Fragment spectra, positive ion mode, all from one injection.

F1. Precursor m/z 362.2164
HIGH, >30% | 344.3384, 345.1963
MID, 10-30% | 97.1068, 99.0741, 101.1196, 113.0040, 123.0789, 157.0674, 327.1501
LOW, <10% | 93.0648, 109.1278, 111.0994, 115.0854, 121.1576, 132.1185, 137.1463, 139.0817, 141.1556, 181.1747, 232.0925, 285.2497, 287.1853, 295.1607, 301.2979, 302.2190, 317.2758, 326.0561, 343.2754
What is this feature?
Ion formula C17H32NO7+; adduct and structure open. This scan alone may not settle the call. Much of the strong signal is not assigned to this ion. Eluted at 5.7 min.

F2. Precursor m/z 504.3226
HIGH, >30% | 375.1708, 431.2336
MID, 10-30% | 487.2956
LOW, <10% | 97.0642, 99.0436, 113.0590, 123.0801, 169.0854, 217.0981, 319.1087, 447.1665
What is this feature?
Tentative composition C29H47NO4P+. Confidence 0.59. Eluted at 5.6 min.
Assigned peaks: 97.0642: C6H9O+; 319.1087: C17H20O4P+; 375.1708: C21H28O4P+; 431.2336: C25H36O4P+ (C4H11N lost); 487.2956: C29H44O4P+ (NH3 lost)
Chance of each structure for C29H43O4P [M+NH4]+: CC(C)(C)c1cc2c(c(C(C)(C)C)c1)OP(=O)(O)Oc1c(cc(C(C)(C)C)cc1C(C)(C)C)C2, p=47%; none of these, p=53%

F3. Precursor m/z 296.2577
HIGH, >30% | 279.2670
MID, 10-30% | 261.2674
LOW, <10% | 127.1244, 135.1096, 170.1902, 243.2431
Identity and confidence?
Tentative composition C18H34NO2+. This scan alone may not settle the call. Much of the strong signal is not assigned to this ion. Eluted at 5.9 min.

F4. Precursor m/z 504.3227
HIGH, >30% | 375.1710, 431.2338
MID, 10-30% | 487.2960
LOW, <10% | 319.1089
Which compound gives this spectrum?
Tentative composition C29H47NO4P+. Confidence 0.59. Eluted at 6.1 min.
Assigned peaks: 319.1089: C17H20O4P+; 375.1710: C21H28O4P+; 431.2338: C25H36O4P+ (C4H11N lost); 487.2960: C29H44O4P+ (NH3 lost)
Chance of each structure for C29H43O4P [M+NH4]+: CC(C)(C)c1cc2c(c(C(C)(C)C)c1)OP(=O)(O)Oc1c(cc(C(C)(C)C)cc1C(C)(C)C)C2, p=47%; none of these, p=53%

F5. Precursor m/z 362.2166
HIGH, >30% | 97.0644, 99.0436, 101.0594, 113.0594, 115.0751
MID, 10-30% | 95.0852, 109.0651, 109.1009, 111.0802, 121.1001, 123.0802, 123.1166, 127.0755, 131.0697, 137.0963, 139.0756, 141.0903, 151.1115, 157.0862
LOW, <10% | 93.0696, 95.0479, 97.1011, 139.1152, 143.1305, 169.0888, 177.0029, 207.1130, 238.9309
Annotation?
C17H32NO7+; most likely C17H28O7 as [M+NH4]+. No structure assigned. Confidence 0.78. Eluted at 6.1 min.
Assigned peaks: 93.0696: C7H9+; 95.0852: C7H11+; 97.0644: C6H9O+; 97.1011: C7H13+; 99.0436: C5H7O2+; 101.0594: C5H9O2+; 109.0651: C7H9O+; 109.1009: C8H13+; 111.0802: C7H11O+; 113.0594: C6H9O2+; 115.0751: C6H11O2+; 121.1001: C9H13+; 123.0802: C8H11O+; 123.1166: C9H15+; 127.0755: C7H11O2+; 131.0697: C6H11O3+; 137.0963: C9H13O+; 139.0756: C8H11O2+; 141.0903: C8H13O2+; 151.1115: C10H15O+; 157.0862: C8H13O3+; 177.0029: C5H5O7+

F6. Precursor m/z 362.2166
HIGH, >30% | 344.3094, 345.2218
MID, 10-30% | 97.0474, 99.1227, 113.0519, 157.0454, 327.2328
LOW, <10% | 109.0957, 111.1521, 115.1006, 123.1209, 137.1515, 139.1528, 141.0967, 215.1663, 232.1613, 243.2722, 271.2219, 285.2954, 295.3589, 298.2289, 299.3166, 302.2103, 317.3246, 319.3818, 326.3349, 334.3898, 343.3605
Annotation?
Ion formula C17H32NO7+; adduct and structure open. This scan alone may not settle the call. Much of the strong signal is not assigned to this ion. Eluted at 6.1 min.

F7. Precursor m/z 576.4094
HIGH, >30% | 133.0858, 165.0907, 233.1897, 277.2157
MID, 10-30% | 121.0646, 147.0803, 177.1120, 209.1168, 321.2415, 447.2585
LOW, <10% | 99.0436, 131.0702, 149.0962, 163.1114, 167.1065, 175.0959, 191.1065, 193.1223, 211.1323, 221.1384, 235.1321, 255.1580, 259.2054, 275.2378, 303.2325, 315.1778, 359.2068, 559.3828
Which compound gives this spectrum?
[M+NH4]+ of C30H54O9; best candidate, uncertain: Anapoe-X-114, CC(C)(C)CC(C)(C)c1ccc(OCCOCCOCCOCCOCCOCCOCCOCCO)cc1. Likely class: Benzene and substituted derivatives. Confidence 0.61. Eluted at 6.0 min.
Assigned peaks: 121.0646: C8H9O+; 131.0702: C6H11O3+; 133.0858: C6H13O3+; 147.0803: C10H11O+; 149.0962: C10H13O+; 165.0907: C10H13O2+; 177.1120: C8H17O4+; 191.1065: C12H15O2+; 209.1168: C12H17O3+; 221.1384: C10H21O5+; 233.1897: C16H25O+; 259.2054: C18H27O+; 277.2157: C18H29O2+; 447.2585: C22H39O9+; 559.3828: C30H55O9+ (NH3 lost)
Chance of each structure for C30H54O9 [M+NH4]+: Anapoe-X-114, CC(C)(C)CC(C)(C)c1ccc(OCCOCCOCCOCCOCCOCCOCCOCCO)cc1, p=61%; none of these, p=39%

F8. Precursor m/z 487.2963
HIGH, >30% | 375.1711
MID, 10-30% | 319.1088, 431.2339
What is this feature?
[M+H]+ of C29H43O4P; best candidate, uncertain: CC(C)(C)c1cc2c(c(C(C)(C)C)c1)OP(=O)(O)Oc1c(cc(C(C)(C)C)cc1C(C)(C)C)C2. Likely class: Organic phosphoric acids and derivatives. Confidence 0.53. Eluted at 5.9 min.
Assigned peaks: 319.1088: C17H20O4P+; 375.1711: C21H28O4P+; 431.2339: C25H36O4P+ (C4H8 lost)
Chance of each structure for C29H43O4P [M+H]+: CC(C)(C)c1cc2c(c(C(C)(C)C)c1)OP(=O)(O)Oc1c(cc(C(C)(C)C)cc1C(C)(C)C)C2, p=53%; CC(C)(C)c1ccc2c(C(C)(C)C)c1Cc1c(C(C)(C)C)ccc(c1C(C)(C)C)OP(=O)(O)O2, p=4%; COP1(=O)Oc2c(cc(C(C)(C)C)cc2C(C)(C)C)-c2cc(C(C)(C)C)cc(C(C)(C)C)c2O1, p=4%; CC(C)(C)c1cc2c(c(C(C)(C)C)c1)Cc1c(cc(C(C)(C)C)cc1C(C)(C)C)OP(=O)(O)O2, p=4%; none of these, p=35%

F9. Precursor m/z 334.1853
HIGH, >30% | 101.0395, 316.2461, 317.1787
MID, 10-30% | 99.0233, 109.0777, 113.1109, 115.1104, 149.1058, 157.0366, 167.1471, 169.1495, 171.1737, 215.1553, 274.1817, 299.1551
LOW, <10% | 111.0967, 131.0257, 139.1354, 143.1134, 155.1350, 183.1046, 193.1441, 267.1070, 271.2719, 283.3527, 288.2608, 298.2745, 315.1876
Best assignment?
Ion formula C15H28NO7+; adduct and structure open. This scan alone may not settle the call. Much of the strong signal is not assigned to this ion. Eluted at 5.9 min.

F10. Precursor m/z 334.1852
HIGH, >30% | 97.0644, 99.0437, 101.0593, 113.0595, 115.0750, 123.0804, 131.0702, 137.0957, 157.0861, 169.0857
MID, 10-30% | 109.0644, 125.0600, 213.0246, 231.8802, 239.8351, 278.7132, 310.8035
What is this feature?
C15H28NO7+; most likely C15H24O7 as [M+NH4]+. No structure assigned. This scan alone may not settle the call. Confidence 0.75. Eluted at 5.5 min.
Assigned peaks: 97.0644: C6H9O+; 99.0437: C5H7O2+; 101.0593: C5H9O2+; 109.0644: C7H9O+; 113.0595: C6H9O2+; 115.0750: C6H11O2+; 123.0804: C8H11O+; 125.0600: C7H9O2+; 131.0702: C6H11O3+; 137.0957: C9H13O+; 157.0861: C8H13O3+; 169.0857: C9H13O3+

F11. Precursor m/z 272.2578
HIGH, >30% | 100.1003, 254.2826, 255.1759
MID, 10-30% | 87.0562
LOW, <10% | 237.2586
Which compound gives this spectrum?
Ion formula C16H34NO2+; adduct and structure open. This scan alone may not settle the call. Eluted at 5.6 min.

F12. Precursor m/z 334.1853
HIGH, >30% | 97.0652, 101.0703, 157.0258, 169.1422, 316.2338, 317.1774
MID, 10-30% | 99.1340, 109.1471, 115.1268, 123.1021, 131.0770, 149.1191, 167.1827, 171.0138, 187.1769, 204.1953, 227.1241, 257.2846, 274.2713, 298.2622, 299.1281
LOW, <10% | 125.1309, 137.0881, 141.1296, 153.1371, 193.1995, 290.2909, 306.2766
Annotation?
Ion formula C15H28NO7+; adduct and structure open. This scan alone may not settle the call. Much of the strong signal is not assigned to this ion. Eluted at 6.2 min.

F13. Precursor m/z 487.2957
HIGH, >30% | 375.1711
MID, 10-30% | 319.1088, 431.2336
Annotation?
[M+H]+ of C29H43O4P; best candidate, uncertain: CC(C)(C)c1cc2c(c(C(C)(C)C)c1)OP(=O)(O)Oc1c(cc(C(C)(C)C)cc1C(C)(C)C)C2. Likely class: Organic phosphoric acids and derivatives. Confidence 0.54. Eluted at 5.7 min.
Assigned peaks: 319.1088: C17H20O4P+; 375.1711: C21H28O4P+; 431.2336: C25H36O4P+ (C4H8 lost)
Chance of each structure for C29H43O4P [M+H]+: CC(C)(C)c1cc2c(c(C(C)(C)C)c1)OP(=O)(O)Oc1c(cc(C(C)(C)C)cc1C(C)(C)C)C2, p=54%; CC(C)(C)c1ccc2c(C(C)(C)C)c1Cc1c(C(C)(C)C)ccc(c1C(C)(C)C)OP(=O)(O)O2, p=4%; COP1(=O)Oc2c(cc(C(C)(C)C)cc2C(C)(C)C)-c2cc(C(C)(C)C)cc(C(C)(C)C)c2O1, p=4%; CC(C)(C)c1cc2c(c(C(C)(C)C)c1)Cc1c(cc(C(C)(C)C)cc1C(C)(C)C)OP(=O)(O)O2, p=4%; none of these, p=34%

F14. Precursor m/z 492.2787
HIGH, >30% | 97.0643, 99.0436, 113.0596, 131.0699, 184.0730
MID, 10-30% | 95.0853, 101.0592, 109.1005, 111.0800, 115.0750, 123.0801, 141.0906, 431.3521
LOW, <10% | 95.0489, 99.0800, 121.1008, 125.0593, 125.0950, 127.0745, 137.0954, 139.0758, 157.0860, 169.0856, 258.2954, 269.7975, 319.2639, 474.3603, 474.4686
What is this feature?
Small ions: 157.0860 C8H13O3+, 141.0906 C8H13O2+, 131.0699 C6H11O3+, 125.0593 C7H9O2+, 123.0801 C8H11O+, 121.1008 C9H13+, 115.0750 C6H11O2+, 113.0596 C6H9O2+, 111.0800 C7H11O+, 109.1005 C8H13+, 99.0800 C6H11O+, 99.0436 C5H7O2+, 95.0853 C7H11+, 95.0489 C6H7O+. Eluted at 5.5 min.

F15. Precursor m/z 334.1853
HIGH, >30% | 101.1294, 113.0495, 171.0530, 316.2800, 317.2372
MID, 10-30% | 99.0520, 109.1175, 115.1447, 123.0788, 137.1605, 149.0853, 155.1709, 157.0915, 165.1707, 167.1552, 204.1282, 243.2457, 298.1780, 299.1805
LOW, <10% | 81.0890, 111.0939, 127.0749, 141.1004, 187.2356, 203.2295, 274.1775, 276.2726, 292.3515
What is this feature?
Ion formula C15H28NO7+; adduct and structure open. This scan alone may not settle the call. Much of the strong signal is not assigned to this ion. Eluted at 5.7 min.

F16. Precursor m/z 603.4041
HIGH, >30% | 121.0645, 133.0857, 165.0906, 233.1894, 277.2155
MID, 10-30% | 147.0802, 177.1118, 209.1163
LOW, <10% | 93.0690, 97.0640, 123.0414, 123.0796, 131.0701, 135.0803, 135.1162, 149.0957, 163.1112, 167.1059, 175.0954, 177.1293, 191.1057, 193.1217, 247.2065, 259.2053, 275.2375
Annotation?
Small ions: 149.0957 C10H13O+, 133.0857 C6H13O3+, 131.0701 C6H11O3+, 121.0645 C8H9O+. Formula candidates: C39H55O5+, score 0.32. Eluted at 5.8 min.

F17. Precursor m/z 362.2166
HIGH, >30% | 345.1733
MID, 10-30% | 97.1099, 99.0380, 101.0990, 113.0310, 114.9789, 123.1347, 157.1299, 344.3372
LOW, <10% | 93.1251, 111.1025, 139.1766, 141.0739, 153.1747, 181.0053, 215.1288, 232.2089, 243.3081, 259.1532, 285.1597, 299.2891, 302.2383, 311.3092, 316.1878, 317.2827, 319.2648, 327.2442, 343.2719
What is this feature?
Ion formula C17H32NO7+; adduct and structure open. This scan alone may not settle the call. Much of the strong signal is not assigned to this ion. Eluted at 5.6 min.

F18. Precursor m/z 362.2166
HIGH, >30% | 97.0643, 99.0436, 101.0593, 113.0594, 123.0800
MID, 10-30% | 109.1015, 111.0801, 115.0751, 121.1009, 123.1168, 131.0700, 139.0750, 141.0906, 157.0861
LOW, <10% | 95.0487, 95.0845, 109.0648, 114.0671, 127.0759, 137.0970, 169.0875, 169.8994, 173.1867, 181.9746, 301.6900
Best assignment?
C17H32NO7+; most likely C17H28O7 as [M+NH4]+. No structure assigned. Confidence 0.79. Eluted at 5.6 min.
Assigned peaks: 95.0487: C6H7O+; 95.0845: C7H11+; 97.0643: C6H9O+; 99.0436: C5H7O2+; 101.0593: C5H9O2+; 109.0648: C7H9O+; 109.1015: C8H13+; 111.0801: C7H11O+; 113.0594: C6H9O2+; 115.0751: C6H11O2+; 121.1009: C9H13+; 123.0800: C8H11O+; 123.1168: C9H15+; 127.0759: C7H11O2+; 131.0700: C6H11O3+; 139.0750: C8H11O2+; 141.0906: C8H13O2+; 157.0861: C8H13O3+

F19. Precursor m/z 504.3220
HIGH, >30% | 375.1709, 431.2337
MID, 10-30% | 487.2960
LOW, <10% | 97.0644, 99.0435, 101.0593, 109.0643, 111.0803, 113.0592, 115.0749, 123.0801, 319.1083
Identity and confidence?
Tentative composition C29H47NO4P+. Confidence 0.59. Eluted at 5.7 min.
Assigned peaks: 97.0644: C6H9O+; 319.1083: C17H20O4P+; 375.1709: C21H28O4P+; 431.2337: C25H36O4P+ (C4H11N lost); 487.2960: C29H44O4P+ (NH3 lost)
Chance of each structure for C29H43O4P [M+NH4]+: CC(C)(C)c1cc2c(c(C(C)(C)C)c1)OP(=O)(O)Oc1c(cc(C(C)(C)C)cc1C(C)(C)C)C2, p=47%; none of these, p=53%

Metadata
Acquired on: LTQ Velos ETD
Run type: pooled QC
Method: LC-MS/MS lipidomics positive mode
Data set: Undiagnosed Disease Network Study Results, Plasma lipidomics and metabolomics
